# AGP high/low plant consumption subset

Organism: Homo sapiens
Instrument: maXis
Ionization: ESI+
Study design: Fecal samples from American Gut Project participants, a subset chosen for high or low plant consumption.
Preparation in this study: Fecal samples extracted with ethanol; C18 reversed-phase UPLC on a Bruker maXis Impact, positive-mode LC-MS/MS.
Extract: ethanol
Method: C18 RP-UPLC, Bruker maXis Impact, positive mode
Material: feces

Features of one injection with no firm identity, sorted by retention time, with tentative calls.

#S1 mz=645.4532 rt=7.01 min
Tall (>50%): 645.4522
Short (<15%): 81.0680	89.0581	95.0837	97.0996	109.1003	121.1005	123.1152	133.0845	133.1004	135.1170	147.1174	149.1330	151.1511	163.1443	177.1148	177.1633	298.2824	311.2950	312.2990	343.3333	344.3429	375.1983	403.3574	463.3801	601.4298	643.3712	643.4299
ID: By mass alone: 133.1004 C10H13+, 121.1005 C9H13+, 109.1003 C8H13+.

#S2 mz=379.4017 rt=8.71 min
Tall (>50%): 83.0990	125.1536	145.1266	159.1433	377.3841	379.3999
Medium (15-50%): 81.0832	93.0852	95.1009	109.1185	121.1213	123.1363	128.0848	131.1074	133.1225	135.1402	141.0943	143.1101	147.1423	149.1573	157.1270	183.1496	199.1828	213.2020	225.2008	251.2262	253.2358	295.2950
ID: Not annotated.

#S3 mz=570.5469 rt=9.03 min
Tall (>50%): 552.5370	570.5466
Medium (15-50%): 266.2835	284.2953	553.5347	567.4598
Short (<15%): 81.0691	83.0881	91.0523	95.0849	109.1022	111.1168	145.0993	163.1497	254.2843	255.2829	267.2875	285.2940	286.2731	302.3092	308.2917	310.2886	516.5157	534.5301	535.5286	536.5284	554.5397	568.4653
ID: Composition C35H72NO4+; not identified further. This scan alone may not settle the call.

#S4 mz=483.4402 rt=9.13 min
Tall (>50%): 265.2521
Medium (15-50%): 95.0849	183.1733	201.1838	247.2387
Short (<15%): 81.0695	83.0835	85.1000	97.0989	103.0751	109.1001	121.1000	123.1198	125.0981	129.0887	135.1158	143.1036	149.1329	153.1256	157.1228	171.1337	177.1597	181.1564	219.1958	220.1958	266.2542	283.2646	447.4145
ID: Candidate ion formulas, none certain: C30H59O4+ 0.62. If right, neutral C30H58O4, [M+H]+. Under C30H59O4+: assigned ions: 265.2521 C18H33O+, 201.1838 C12H25O2+, 183.1733 C12H23O+, 149.1329 C11H17+, 135.1158 C10H15+, 121.1000 C9H13+, 109.1001 C8H13+, 103.0751 C5H11O2+, 95.0849 C7H11+, 85.1000 C6H13+, 81.0695 C6H9+. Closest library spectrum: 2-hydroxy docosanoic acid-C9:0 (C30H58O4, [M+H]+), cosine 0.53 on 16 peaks; too weak to name it.

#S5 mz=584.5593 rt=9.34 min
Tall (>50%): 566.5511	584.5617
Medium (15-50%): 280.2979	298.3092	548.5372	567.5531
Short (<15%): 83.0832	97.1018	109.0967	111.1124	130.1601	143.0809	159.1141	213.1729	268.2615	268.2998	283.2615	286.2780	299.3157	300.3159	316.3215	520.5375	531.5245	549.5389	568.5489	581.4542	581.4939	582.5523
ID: Composition C36H74NO4+; not identified further.

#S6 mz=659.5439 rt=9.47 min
Tall (>50%): 227.1996 [C14H27O2+]	283.2631 [C18H35O2+]
Medium (15-50%): 255.2297
Short (<15%): 95.0793	165.0786	173.8298	199.1678 [C12H23O2+]	200.1191	209.1880	228.2020	229.2097	230.2016	256.2356	257.2448	284.2697	285.2725	311.2934 [C20H39O2+]	312.2928	327.2911	656.5663	657.3553
ID: [M+H]+ of C38H74O8; probably CCCCCCCCCCCCCCCC(=O)OCCOCCOCCOCCOCCOC(=O)CCCCCCCCCCC or a near isomer.

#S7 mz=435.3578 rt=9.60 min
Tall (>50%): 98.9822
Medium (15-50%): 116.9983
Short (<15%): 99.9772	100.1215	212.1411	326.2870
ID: Best ion formula, uncertain: C24H52O4P+. This scan alone may not settle the call. Much of the strong signal is not assigned to this ion.

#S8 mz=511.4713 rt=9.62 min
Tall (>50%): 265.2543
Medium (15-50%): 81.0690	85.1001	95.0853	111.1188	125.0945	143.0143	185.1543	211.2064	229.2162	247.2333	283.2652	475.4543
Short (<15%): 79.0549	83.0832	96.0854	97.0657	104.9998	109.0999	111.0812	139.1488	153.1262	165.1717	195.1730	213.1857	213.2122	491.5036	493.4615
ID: Composition C32H63O4+; not identified further. This scan alone may not settle the call.

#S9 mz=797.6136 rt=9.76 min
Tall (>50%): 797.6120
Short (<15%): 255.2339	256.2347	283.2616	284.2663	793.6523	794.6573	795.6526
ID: Best ion formula, uncertain: C44H86NaO10+. This ion alone may not settle the call.

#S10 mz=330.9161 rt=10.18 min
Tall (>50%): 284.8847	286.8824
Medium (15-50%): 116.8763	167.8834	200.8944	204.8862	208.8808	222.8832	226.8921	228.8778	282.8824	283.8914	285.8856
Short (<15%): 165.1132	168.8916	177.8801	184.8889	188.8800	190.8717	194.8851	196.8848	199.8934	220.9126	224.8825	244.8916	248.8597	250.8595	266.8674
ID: Reads as inorganic or metal-containing ion.

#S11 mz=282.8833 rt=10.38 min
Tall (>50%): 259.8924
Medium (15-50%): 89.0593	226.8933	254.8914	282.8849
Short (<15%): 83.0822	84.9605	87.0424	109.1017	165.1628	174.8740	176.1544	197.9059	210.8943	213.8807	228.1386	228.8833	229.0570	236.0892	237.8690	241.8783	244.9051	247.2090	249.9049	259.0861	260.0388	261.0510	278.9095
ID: No annotation.

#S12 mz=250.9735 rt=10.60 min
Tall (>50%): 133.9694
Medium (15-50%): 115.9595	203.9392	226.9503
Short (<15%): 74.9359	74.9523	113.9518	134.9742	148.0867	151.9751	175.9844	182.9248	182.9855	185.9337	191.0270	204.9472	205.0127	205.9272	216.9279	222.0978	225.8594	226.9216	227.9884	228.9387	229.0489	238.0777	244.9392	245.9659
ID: Reads as inorganic or metal-containing ion.

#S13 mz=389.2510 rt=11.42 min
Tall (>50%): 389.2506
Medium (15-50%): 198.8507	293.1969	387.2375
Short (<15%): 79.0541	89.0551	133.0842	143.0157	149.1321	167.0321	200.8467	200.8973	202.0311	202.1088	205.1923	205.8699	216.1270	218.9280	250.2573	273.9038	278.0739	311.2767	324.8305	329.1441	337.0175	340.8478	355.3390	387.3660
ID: By mass alone: 149.1321 C11H17+, 79.0541 C6H7+.

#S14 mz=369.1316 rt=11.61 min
Tall (>50%): 145.0282 [C9H5O2+]	177.0529	285.1116 [C17H17O4+ (C4H4O2 lost)]
Medium (15-50%): 117.0329 [C8H5O+]	161.0587 [C10H9O2+]	225.0925	245.0814	369.1336 [precursor]
Short (<15%): 119.0877	123.1186	133.0829	137.0587 [C8H9O2+]	145.0600	149.0630	150.0651	151.0741 [C9H11O2+]	166.0787	175.0793	178.0538	182.0704	202.0749	210.0693	219.0621	221.0569	241.0916	253.0829	254.0887	286.1154
ID: Composition C21H21O6+; not identified further. This scan alone may not settle the call.

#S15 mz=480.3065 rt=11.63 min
Tall (>50%): 339.2876 [C21H39O3+]
Short (<15%): 81.0724	97.0989	107.0867	129.0715	135.0720	166.0899	184.0758 [C12H10NO+]	200.1327	200.9361	209.8843	210.0679	250.1500	253.0800	259.0336	265.2536	276.2440	306.2779 [C20H36NO+]	308.2910	309.2981	321.2426	337.2888	339.8561	340.2982	411.2327	433.9456	468.9940	478.3359
ID: Best ion formula, uncertain: C23H47NO7P+. Likely class: Glycerophospholipids.
